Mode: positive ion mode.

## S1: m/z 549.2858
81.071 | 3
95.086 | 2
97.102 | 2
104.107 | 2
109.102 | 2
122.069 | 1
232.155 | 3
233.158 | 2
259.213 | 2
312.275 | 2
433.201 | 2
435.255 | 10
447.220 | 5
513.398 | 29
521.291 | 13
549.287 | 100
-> Neutral losses: CO to 521.291. Small ions: 104.107 C5H14NO+, 95.086 C7H11+. RT 12.1 min.

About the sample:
Organism listed for the study: Lingulodinium
Mass spectrometer: Q Exactive
Study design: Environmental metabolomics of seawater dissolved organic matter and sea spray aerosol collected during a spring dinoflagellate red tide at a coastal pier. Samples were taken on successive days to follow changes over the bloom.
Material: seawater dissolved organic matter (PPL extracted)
Setting: coastal pier, red tide bloom
Method: positive mode
Project: Environmental Metabolomics from Red Tide, Spring 2020 at Scripps Pier (San Diego, Southern California), TOM + SSA
